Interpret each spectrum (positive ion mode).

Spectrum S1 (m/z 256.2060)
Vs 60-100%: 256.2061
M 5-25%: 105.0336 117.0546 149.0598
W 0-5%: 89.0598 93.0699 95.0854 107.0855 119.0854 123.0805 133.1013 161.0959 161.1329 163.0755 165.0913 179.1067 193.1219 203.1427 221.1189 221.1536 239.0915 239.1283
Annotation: Best ion formula, uncertain: C18H26N+. May be an in-source fragment. RT 7.8 min.

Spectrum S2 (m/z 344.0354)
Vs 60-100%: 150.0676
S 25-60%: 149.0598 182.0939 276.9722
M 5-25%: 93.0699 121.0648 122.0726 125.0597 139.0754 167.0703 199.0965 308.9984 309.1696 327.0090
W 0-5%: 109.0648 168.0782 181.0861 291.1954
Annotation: Mass differences fit NH3 to 327.0090. Small ions: 139.0754 C8H11O2+, 125.0597 C7H9O2+, 121.0648 C8H9O+, 93.0699 C7H9+. Formula candidates: C14H15ClNO5S+ (score 0.37, explains 94%). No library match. RT 7.8 min.

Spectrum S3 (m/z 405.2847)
Vs 60-100%: 277.2164 [C18H29O2+]
S 25-60%: 165.1275 [C11H17O+] 295.2270 [C18H31O3+]
M 5-25%: 79.0544 [C6H7+] 81.0701 [C6H9+] 85.1013 [C6H13+] 93.0700 [C7H9+] 95.0491 [C6H7O+] 95.0855 [C7H11+] 105.0699 [C8H9+] 107.0855 [C8H11+] 109.1012 [C8H13+] 113.0961 [C7H13O+] 121.1012 [C9H13+] 125.0961 [C8H13O+] 139.1118 [C9H15O+] 141.1274 [C9H17O+] 147.1169 [C11H15+] 185.1171 [C10H17O3+] 259.1539 [C13H23O5+] 351.2542 [C21H35O4+ (3 H2O lost)] 369.2635 [C21H37O5+ (2 H2O lost)]
Annotation: Tentatively the lipid MG 18:1;O3 (C21H40O7, [M+H]+). RT 7.8 min.

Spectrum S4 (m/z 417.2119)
Vs 60-100%: 157.0133 [C6H5O5+] 320.2879
S 25-60%: 81.0702 [C6H9+] 89.0598 [C4H9O2+] 107.0853 [C8H11+] 109.1013 [C8H13+] 115.0755 [C6H11O2+] 129.0182 [C5H5O4+] 139.0026 151.0971 [C6H15O4+] 211.0600 [C10H11O5+] 381.2263
M 5-25%: 85.0649 [C5H9O+] 93.0700 [C7H9+] 95.0856 [C7H11+] 105.0700 [C8H9+] 121.1011 [C9H13+] 131.0857 [C10H11+] 133.0860 [C6H13O3+] 145.1012 [C11H13+] 149.0961 [C10H13O+] 357.1958
Annotation: Best ion formula, uncertain: C20H33O9+. RT 7.8 min.

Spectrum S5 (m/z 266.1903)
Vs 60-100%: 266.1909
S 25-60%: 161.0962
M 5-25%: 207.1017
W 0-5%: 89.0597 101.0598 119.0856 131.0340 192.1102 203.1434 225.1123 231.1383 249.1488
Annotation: Small ions: 119.0856 C9H11+. No confident formula. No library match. RT 7.8 min.

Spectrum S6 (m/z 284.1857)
Vs 60-100%: 163.0754 249.1486 [C15H21O3+ (H2O + NH3 lost)] 267.1593 [C15H23O4+ (NH3 lost)]
S 25-60%: 105.0336 [C7H5O+] 231.1383 [C15H19O2+ (2 H2O + NH3 lost)]
M 5-25%: 81.0700 [C6H9+] 95.0856 [C7H11+] 107.0855 [C8H11+] 109.1012 [C8H13+] 121.1013 [C9H13+] 133.1012 [C10H13+] 145.1015 [C11H13+] 147.1172 [C11H15+] 155.1069 [C9H15O2+] 161.1328 [C12H17+] 165.0908 [C10H13O2+] 189.1277 [C13H17O+ (C2H9NO3 lost)] 203.1432 [C14H19O+ (CH7NO3 lost)] 207.1387 [C13H19O2+ (C2H7NO2 lost)] 221.1541 [C14H21O2+ (CH5NO2 lost)] 248.1364 267.1244
Annotation: C15H26NO4+; most likely C15H22O4 as [M+NH4]+. No structure assigned. RT 7.7 min.

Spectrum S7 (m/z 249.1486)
Vs 60-100%: 249.1490 [precursor]
S 25-60%: 131.0340
M 5-25%: 89.0597 95.0492 [C6H7O+] 107.0855 [C8H11+] 119.0855 [C9H11+] 121.1013 [C9H13+] 133.1012 [C10H13+] 137.0599 [C8H9O2+] 143.0855 [C11H11+] 145.1013 [C11H13+] 147.0804 [C10H11O+] 151.0754 [C9H11O2+ (C6H10O lost)] 161.0963 [C11H13O+ (C4H8O2 lost)] 161.1326 [C12H17+ (C3H4O3 lost)] 171.1170 [C13H15+ (C2H6O3 lost)] 175.1116 [C12H15O+ (C3H6O2 lost)] 189.0912 [C12H13O2+ (C3H8O lost)] 189.1273 [C13H17O+ (C2H4O2 lost)] 203.1067 [C13H15O2+ (C2H6O lost)] 203.1432 [C14H19O+ (CH2O2 lost)] 231.1380 [C15H19O2+ (H2O lost)]
Annotation: C15H21O3+; most likely C15H20O3 as [M+H]+. No structure assigned. RT 7.9 min.
Chance of each structure for C15H20O3 [M+H]+: parthenolide, C=C1C(=O)OC2C1CCC(C)=CCCC1(C)OC21: 0.16 | not listed: 0.84

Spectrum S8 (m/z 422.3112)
Vs 60-100%: 277.2164 [C18H29O2+]
S 25-60%: 295.2268 [C18H31O3+] 369.2638 [C21H37O5+ (2 H2O + NH3 lost)] 387.2741 [C21H39O6+ (H2O + NH3 lost)]
M 5-25%: 81.0700 [C6H9+] 85.1013 [C6H13+] 93.0699 [C7H9+] 95.0492 [C6H7O+] 95.0855 [C7H11+] 107.0855 [C8H11+] 109.1012 [C8H13+] 113.0961 [C7H13O+] 121.1012 [C9H13+] 125.0961 [C8H13O+] 139.1118 [C9H15O+] 147.1168 [C11H15+] 165.1274 [C11H17O+] 185.1174 [C10H17O3+] 189.1124 [C9H17O4+] 241.1430 259.1538 351.2535 [C21H35O4+ (H9NO3 lost)]
Annotation: Tentatively the lipid MG 18:1;O3 (C21H40O7, [M+NH4]+). RT 7.8 min.

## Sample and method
Source given for the study: environmental samples
MS platform: Q Exactive
Study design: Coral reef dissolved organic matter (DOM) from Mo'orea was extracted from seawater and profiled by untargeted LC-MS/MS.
Setting: coral reef, Mo'orea
Material: seawater DOM (PPL extract)
Method: Q Exactive LC-MS/MS, PPL extract
Data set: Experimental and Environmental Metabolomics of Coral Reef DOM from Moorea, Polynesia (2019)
